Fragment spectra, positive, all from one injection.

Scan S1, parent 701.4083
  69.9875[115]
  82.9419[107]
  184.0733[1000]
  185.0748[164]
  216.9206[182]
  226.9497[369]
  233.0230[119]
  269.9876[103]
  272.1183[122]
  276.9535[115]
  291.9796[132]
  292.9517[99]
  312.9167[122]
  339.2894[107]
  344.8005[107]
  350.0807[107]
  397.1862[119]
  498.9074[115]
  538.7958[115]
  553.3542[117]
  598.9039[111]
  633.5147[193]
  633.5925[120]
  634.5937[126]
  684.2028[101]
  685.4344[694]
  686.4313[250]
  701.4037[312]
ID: No confident formula. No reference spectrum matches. RT = 758 s

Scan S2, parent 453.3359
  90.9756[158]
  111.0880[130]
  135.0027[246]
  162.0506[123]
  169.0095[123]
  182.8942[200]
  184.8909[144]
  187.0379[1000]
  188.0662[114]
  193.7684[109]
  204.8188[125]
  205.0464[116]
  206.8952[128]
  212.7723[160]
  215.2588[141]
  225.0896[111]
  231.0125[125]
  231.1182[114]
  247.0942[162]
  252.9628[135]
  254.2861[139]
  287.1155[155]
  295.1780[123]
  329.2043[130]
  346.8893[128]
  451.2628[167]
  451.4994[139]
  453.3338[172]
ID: Ion formula probably C30H45O3+. Much of the strong signal is not assigned to this ion. RT = 652 s

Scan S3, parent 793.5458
  97.0973[97]
  101.0545[73]
  111.1172[69] C8H15+
  146.9815[186]
  174.0603[69]
  184.0234[73] C7H6NO5+
  184.0728[1000] C5H15NO4P+
  185.0774[195]
  194.9988[67]
  304.2910[66]
  352.2709[67]
  359.2525[85] C18H35N2O5+
  542.4835[143]
  542.5627[72] C38H72N+
  542.6136[70]
  543.4797[98]
  589.5535[97]
  606.5381[70]
  611.5254[78]
  651.5450[67]
  666.4799[261]
  667.4892[151]
  725.5616[295]
  726.5569[206]
  733.5135[86] C43H74O7P+
  734.5197[103] C43H75O7P+•
  735.5242[122] C42H74NO7P+•
  736.5287[70] C42H75NO7P+
ID: Ion formula probably C44H78N2O8P+. RT = 586 s

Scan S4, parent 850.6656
  85.1213[65]
  86.0989[83]
  125.0043[88]
  146.9862[138]
  149.0130[76]
  184.0724[1000] C5H15NO4P+
  190.0809[79]
  248.2330[69]
  269.9975[72]
  283.9981[66]
  348.9324[67]
  505.5394[64]
  551.2521[67]
  575.2698[73]
  575.5034[100] C37H67O4+
  600.5106[69] C35H71NO4P+
  641.6041[76]
  666.4919[76]
  667.4922[99]
  667.5815[71]
  725.5506[130] C42H78O7P+
  767.5743[64]
  780.5519[85]
  781.5684[110]
  786.6391[67] C45H89NO7P+
  789.5804[140]
  794.5994[94]
  850.6596[192] precursor
ID: C50H93NO7P+; most likely C50H92NO7P as [M+H]+. No structure assigned. Likely class: Glycerophospholipids. RT = 558 s

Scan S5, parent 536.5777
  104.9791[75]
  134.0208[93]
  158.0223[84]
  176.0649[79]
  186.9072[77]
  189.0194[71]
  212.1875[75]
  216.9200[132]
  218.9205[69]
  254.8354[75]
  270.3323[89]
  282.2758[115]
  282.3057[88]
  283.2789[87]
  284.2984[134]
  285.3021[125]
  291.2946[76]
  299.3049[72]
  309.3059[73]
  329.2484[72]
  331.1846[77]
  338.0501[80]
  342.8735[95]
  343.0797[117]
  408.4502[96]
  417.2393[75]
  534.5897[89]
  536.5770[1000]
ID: Ion formula probably C36H74NO+. A better scan would help confirm this. RT = 698 s

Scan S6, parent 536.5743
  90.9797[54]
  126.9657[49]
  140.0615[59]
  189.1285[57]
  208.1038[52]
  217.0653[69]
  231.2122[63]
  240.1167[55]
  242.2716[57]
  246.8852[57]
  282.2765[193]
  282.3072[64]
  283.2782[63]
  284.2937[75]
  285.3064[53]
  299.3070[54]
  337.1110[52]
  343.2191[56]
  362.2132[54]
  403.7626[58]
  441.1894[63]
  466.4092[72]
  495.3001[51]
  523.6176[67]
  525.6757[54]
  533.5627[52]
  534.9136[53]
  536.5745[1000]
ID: Ion formula probably C36H74NO+. A better scan would help confirm this. RT = 587 s

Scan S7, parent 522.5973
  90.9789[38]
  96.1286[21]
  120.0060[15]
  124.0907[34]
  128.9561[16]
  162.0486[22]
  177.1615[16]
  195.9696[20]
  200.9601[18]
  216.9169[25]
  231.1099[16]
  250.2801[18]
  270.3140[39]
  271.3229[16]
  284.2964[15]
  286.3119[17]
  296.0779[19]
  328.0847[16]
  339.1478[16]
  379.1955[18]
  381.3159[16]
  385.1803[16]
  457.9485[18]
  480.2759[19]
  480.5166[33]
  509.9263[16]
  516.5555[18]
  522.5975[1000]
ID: Ion formula probably C36H76N+. RT = 727 s

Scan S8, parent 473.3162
  125.0997[92]
  135.0071[86]
  147.1212[80]
  208.8841[94]
  227.1100[72]
  249.0660[300] C13H14O3P+
  251.0658[98]
  255.0503[75]
  268.2915[98]
  282.2850[69]
  286.0483[86]
  287.7386[96]
  304.8528[72]
  305.1281[645] C17H22O3P+
  306.1321[129]
  323.1365[78]
  341.9416[78]
  360.0892[89]
  361.1913[1000] C21H30O3P+
  362.1965[183]
  362.2412[90]
  417.2528[229] C25H38O3P+
  418.2586[146]
  419.1077[80]
  419.2682[89] C25H40O3P+
  419.3194[83]
  471.3191[73]
  473.3093[105]
ID: C29H46O3P+; most likely C29H45O3P as [M+H]+. No structure assigned. Likely class: Benzene and substituted derivatives. A better scan would help confirm this. RT = 583 s.
Candidates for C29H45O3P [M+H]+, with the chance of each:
  CC(C)(C)c1ccc(OP(C)(=O)Oc2ccc(C(C)(C)C)cc2C(C)(C)C)c(C(C)(C)C)c1 (22%)
  bis(2,4-ditert-butylphenyl) methyl phosphite, COP(Oc1ccc(C(C)(C)C)cc1C(C)(C)C)Oc1ccc(C(C)(C)C)cc1C(C)(C)C (12%)
  Cc1cc(C(C)(C)C)c(OP(O)Oc2ccc(C(C)(C)C)cc2C(C)(C)C)c(C(C)(C)C)c1 (10%)
  something else (56%)

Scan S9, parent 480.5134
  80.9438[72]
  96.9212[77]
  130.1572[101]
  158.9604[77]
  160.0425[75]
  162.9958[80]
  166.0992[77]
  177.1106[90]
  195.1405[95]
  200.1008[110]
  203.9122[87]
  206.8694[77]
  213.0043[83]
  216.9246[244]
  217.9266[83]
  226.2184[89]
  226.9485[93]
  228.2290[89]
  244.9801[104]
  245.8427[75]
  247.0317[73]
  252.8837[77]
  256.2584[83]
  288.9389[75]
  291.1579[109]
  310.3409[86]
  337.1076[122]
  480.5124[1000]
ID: Ion formula probably C32H66NO+. A better scan would help confirm this. RT = 690 s

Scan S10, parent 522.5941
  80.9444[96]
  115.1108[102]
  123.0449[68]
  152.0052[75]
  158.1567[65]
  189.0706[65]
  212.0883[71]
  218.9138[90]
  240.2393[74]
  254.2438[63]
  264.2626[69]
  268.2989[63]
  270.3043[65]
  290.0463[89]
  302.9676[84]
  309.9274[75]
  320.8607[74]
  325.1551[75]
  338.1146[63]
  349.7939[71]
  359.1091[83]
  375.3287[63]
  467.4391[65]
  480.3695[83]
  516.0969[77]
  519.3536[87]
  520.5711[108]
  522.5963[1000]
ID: Ion formula probably C36H76N+. A better scan would help confirm this. RT = 591 s

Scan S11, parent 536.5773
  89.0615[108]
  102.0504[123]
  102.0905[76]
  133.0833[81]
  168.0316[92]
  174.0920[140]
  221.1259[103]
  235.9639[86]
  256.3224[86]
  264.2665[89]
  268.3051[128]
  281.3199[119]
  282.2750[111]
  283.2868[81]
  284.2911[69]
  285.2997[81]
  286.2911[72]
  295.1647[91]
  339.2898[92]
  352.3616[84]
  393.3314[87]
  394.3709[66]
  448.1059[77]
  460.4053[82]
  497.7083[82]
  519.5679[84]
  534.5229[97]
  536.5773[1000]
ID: Ion formula probably C36H74NO+. A better scan would help confirm this. RT = 580 s

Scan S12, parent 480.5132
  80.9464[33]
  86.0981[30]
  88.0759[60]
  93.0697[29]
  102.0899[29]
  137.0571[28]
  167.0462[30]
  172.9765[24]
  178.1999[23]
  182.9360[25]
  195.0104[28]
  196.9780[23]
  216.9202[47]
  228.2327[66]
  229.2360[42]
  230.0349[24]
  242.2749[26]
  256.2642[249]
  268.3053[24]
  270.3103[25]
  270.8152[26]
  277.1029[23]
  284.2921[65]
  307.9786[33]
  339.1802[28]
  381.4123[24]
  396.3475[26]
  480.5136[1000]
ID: Ion formula probably C32H66NO+. RT = 697 s

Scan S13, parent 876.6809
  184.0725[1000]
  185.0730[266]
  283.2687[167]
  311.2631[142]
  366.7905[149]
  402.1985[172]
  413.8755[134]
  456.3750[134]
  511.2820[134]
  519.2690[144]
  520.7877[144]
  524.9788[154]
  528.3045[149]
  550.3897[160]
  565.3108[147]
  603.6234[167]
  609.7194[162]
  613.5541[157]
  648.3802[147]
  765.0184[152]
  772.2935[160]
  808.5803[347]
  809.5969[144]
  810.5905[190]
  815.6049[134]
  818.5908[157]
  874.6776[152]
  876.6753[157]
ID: Ion formula probably C52H95NO7P+. RT = 551 s

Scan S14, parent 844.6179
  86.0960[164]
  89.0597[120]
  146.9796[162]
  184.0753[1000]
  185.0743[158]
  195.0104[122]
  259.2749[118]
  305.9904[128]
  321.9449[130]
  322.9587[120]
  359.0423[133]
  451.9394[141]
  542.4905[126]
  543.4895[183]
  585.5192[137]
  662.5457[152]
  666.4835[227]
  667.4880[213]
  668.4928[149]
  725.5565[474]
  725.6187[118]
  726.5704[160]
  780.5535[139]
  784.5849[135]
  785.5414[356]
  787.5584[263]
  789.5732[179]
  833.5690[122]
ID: Losses from the precursor: C3H9N to 785.5414. Low-mass fragments fit 89.0597 C4H9O2+, 86.0960 C5H12N+. No confident formula. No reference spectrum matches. RT = 572 s

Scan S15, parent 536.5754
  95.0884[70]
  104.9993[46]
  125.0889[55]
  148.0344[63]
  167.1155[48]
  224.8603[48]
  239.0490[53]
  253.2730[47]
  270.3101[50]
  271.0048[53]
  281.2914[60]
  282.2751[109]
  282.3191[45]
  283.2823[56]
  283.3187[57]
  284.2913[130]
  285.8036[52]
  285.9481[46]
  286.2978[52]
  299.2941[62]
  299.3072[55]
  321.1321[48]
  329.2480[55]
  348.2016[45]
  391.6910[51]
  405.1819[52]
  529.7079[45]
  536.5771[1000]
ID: Ion formula probably C36H74NO+. RT = 589 s

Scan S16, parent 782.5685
  87.0914[37]
  95.0845[46] C7H11+
  97.1014[46] C7H13+
  107.9654[39]
  118.1250[53]
  144.1397[38]
  146.9807[106]
  162.9579[40]
  184.0724[1000] C5H15NO4P+
  185.0746[101]
  226.9537[66]
  239.2334[41]
  260.8873[38]
  297.1419[39]
  307.9225[41]
  577.5156[44] C37H69O4+
  578.5231[46] C33H73NO4P+
  597.4797[46]
  599.4996[73] C39H67O4+
  601.5344[45]
  666.4783[60]
  667.4648[41] C38H68O7P+
  721.4922[51]
  723.4919[127] C41H72O8P+
  725.5462[73] C42H78O7P+
  740.5456[38]
  780.5505[42]
  782.5693[135] precursor
ID: C44H81NO8P+; most likely C44H80NO8P as [M+H]+. No structure assigned. Likely class: Glycerophospholipids. RT = 796 s

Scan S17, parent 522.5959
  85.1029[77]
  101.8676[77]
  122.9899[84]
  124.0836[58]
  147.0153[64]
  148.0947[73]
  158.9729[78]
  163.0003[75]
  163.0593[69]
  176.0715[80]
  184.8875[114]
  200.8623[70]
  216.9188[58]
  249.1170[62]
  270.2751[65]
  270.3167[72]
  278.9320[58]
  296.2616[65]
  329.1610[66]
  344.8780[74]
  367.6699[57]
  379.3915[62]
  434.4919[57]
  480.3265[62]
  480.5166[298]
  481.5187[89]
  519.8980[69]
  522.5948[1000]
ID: Ion formula probably C36H76N+. RT = 714 s

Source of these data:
Species: Homo sapiens
Instrument: maXis
Method: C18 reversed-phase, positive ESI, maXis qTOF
Material: sputum
Title: Cross Sectional CF Sputum Samples
Repository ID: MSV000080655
